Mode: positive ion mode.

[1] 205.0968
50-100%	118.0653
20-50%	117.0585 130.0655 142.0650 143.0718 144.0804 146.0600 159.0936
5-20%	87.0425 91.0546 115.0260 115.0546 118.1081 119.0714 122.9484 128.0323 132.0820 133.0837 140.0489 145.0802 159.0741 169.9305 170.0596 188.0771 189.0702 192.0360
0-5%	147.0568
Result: Ion C11H13N2O2+, likely [M+H]+ of C11H12N2O2; structure open. A better scan would help confirm this. RT = 84 s.
Possible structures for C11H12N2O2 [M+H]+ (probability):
Tryptophan, NC(Cc1c[nH]c2ccccc12)C(=O)O 30%
other 70%
Fragment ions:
91.0546: C7H7+
115.0546: C9H7+ loss of C2H6N2O2
118.0653: C8H8N+ loss of C3H5NO2
130.0655: C9H8N+ loss of C2H5NO2
140.0489: C10H6N+ loss of CH7NO2
142.0650: C10H8N+ loss of CH5NO2
144.0804: C10H10N+ loss of CH3NO2
146.0600: C9H8NO+ loss of C2H5NO
170.0596: C11H8NO+ loss of H2O + NH3

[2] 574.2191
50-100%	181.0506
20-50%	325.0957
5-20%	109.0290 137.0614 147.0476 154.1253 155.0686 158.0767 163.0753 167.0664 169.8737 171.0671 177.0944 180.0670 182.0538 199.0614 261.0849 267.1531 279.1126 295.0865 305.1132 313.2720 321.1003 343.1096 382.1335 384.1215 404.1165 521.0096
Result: By mass alone: 109.0290 C6H5O2+. No formula scored well. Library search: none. RT = 153 s

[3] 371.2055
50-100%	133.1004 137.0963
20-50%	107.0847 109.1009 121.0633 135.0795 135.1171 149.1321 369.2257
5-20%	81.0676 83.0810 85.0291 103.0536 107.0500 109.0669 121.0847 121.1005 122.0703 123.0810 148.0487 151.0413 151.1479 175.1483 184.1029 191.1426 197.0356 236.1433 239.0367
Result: Ion formula probably C19H31O7+. RT = 181 s.
Fragment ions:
85.0291: C4H5O2+
103.0536: C8H7+
107.0500: C7H7O+
107.0847: C8H11+
109.1009: C8H13+
121.1005: C9H13+
123.0810: C8H11O+
133.1004: C10H13+
135.0795: C9H11O+
135.1171: C10H15+
137.0963: C9H13O+
149.1321: C11H17+
151.1479: C11H19+
175.1483: C13H19+
191.1426: C13H19O+

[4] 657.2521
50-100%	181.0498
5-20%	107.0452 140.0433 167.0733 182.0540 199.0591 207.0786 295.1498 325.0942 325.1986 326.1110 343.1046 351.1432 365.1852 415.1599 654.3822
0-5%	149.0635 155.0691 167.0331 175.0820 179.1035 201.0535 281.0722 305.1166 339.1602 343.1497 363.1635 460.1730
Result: Ion formula probably C34H41O13+. RT = 224 s.
Fragment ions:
167.0331: C8H7O4+
181.0498: C9H9O4+
199.0591: C9H11O5+
201.0535: C12H9O3+
295.1498: C23H19+
305.1166: C20H17O3+
339.1602: C21H23O4+
343.1046: C15H19O9+
343.1497: C27H19+
351.1432: C18H23O7+
363.1635: C16H27O9+
415.1599: C19H27O10+

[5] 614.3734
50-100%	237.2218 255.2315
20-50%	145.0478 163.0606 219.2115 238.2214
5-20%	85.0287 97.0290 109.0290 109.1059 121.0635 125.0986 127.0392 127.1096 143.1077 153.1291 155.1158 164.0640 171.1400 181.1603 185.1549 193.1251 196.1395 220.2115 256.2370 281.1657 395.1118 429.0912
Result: Ion formula probably C28H56NO13+. RT = 267 s.
Possible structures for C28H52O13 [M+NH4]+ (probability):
O=C(O)CCCCCCCCCCCCCCCOC1OC(CO)C(O)C(O)C1OC1OC(CO)C(O)C(O)C1O 10%
COC(=O)CCCCCCCCCCCCCCOC1OC(COC2OC(CO)C(O)C(O)C2O)C(O)C(O)C1O 8%
COC(=O)CCCCCCCCCCCCCCOC1OC(CO)C(OC2OC(CO)C(O)C(O)C2O)C(O)C1O 6%
O=C(O)CCCCCCCCCCCCCCCOC1OC(CO)C(OC2OC(CO)C(O)C(O)C2O)C(O)C1O 5%
CC(CCCCCCCCCCCCCC(=O)O)OC1OC(CO)C(O)C(O)C1OC1OC(CO)C(O)C(O)C1O 4%
other 67%
Fragment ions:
85.0287: C4H5O2+
97.0290: C5H5O2+
109.0290: C6H5O2+
127.0392: C6H7O3+
143.1077: C8H15O2+
163.0606: C6H11O5+
219.2115: C16H27+
237.2218: C16H29O+
255.2315: C16H31O2+

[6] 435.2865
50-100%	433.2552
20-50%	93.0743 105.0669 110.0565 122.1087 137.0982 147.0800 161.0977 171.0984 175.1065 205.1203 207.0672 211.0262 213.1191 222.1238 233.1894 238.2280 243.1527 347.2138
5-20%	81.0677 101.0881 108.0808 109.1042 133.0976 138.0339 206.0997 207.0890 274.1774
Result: By mass alone: 108.0808 C7H10N+. No formula scored well. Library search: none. RT = 270 s

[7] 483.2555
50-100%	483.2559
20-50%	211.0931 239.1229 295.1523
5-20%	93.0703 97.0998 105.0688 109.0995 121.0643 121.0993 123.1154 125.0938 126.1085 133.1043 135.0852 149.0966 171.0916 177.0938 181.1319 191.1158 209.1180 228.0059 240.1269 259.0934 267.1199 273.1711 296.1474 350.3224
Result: By mass alone: 171.0916 C11H11N2+, 149.0966 C10H13O+, 93.0703 C7H9+. No formula scored well. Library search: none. RT = 307 s

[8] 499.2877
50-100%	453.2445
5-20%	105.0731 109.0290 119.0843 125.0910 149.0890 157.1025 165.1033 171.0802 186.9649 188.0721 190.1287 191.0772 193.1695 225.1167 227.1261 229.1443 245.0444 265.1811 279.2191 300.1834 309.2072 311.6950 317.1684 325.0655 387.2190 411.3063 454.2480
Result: Precursor loses C2H6O to 453.2445. By mass alone: 109.0290 C6H5O2+. No formula scored well. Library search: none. RT = 317 s

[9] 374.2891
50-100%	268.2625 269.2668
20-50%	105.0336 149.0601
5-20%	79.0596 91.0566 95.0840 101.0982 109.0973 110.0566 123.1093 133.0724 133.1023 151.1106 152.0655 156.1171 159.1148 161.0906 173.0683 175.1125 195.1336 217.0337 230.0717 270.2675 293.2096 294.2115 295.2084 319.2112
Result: No formula scored well. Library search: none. RT = 324 s

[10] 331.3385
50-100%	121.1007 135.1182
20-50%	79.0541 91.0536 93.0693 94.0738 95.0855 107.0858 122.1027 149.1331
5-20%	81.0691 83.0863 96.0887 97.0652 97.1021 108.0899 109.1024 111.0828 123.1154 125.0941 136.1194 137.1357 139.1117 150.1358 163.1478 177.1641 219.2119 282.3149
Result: By mass alone: 149.1331 C11H17+, 121.1007 C9H13+, 107.0858 C8H11+, 97.1021 C7H13+, 97.0652 C6H9O+, 95.0855 C7H11+, 93.0693 C7H9+, 91.0536 C7H7+, 83.0863 C6H11+, 79.0541 C6H7+. Commonly read as 91.0536 (benzyl or tropylium), though other structures fit. No formula scored well. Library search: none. RT = 402 s

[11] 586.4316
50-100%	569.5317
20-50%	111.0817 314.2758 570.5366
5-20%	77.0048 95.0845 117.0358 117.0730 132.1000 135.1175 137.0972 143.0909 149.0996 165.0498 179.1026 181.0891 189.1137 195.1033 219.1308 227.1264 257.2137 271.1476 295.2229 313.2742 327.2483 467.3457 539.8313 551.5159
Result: By mass alone: 137.0972 C9H13O+, 135.1175 C10H15+. No formula scored well. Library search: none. RT = 454 s

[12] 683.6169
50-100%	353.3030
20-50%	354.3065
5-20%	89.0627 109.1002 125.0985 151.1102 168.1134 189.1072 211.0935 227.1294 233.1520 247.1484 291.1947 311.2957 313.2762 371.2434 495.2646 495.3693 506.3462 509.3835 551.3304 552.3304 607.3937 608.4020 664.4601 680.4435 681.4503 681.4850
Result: Ion formula probably C42H83O6+. RT = 481 s.
Fragment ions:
109.1002: C8H13+
291.1947: C18H27O3+
311.2957: C20H39O2+
353.3030: C22H41O3+

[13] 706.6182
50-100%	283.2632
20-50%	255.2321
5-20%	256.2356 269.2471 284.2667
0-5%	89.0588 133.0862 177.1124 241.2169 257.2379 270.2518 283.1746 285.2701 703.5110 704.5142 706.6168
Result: Candidate ion formulas, none certain: C40H84NO8+ (65% of fragment height). Assuming C40H84NO8+: fragment formulas: 283.2632 C18H35O2+, 269.2471 C17H33O2+, 255.2321 C16H31O2+. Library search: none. RT = 542 s

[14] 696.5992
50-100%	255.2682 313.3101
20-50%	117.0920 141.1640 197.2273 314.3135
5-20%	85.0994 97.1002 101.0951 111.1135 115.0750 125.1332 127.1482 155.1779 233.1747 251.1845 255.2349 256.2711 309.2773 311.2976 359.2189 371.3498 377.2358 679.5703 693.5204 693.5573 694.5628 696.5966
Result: Ion C38H82NO9+, likely [M+NH4]+ of C38H78O9; structure open. Likely class: Organooxygen compounds. RT = 550 s.
Possible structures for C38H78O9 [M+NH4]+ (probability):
CCCCCCCCCCCCCCOCC(C)OCC(C)OCC(C)OCC(C)OCC(C)OCC(C)OCC(C)OCC(C)O (in silico) 21%
other 79%
Fragment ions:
97.1002: C7H13+
115.0750: C6H11O2+
117.0920: C6H13O2+
125.1332: C9H17+
127.1482: C9H19+
141.1640: C10H21+
197.2273: C14H29+
233.1747: C12H25O4+
251.1845: C12H27O5+
255.2682: C17H35O+
309.2773: C20H37O2+
313.3101: C20H41O2+
371.3498: C23H47O3+
679.5703: C38H79O9+ loss of NH3
696.5966: C38H82NO9+ precursor

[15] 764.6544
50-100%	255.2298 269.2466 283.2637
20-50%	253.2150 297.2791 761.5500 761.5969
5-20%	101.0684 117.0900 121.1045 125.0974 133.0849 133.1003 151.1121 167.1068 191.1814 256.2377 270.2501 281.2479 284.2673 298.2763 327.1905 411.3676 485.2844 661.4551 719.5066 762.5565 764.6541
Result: By mass alone: 151.1121 C10H15O+. No formula scored well. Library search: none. RT = 557 s

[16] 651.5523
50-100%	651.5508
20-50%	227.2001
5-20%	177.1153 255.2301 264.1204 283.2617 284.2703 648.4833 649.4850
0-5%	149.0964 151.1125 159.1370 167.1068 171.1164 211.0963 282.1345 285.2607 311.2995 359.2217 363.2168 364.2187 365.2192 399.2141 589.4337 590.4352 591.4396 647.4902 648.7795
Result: By mass alone: 171.1164 C13H15+, 151.1125 C10H15O+. No formula scored well. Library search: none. RT = 557 s

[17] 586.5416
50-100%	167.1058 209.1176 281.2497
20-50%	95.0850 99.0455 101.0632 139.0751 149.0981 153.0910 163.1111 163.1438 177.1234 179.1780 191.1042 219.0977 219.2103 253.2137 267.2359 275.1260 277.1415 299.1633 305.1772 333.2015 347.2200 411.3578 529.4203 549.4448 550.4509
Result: Ion formula probably C35H72NO5+. RT = 557 s

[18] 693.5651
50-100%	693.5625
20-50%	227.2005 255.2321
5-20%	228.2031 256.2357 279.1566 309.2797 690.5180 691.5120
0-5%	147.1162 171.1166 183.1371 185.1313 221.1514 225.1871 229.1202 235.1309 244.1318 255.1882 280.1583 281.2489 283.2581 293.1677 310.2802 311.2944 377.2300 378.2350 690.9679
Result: By mass alone: 171.1166 C13H15+, 147.1162 C11H15+. No formula scored well. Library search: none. RT = 560 s

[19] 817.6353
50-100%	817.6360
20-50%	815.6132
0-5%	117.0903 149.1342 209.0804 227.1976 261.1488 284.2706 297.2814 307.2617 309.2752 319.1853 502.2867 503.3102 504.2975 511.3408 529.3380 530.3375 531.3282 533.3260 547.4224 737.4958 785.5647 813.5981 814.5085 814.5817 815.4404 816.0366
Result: Ion formula probably C44H90NaO11+. Another ion of the same compound would help confirm this. RT = 573 s

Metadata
Species: Homo sapiens
Mass spectrometer: maXis
This injection: side: Right; time: clinic visit; treatment: immunosuppressant therapy after organ transplant; clinical group: transplant recipients, chronic illness; method: reverse phase C18, ESI positive, maXis Impact HD; material: face skin swab; extract: methanol 100%
Dataset: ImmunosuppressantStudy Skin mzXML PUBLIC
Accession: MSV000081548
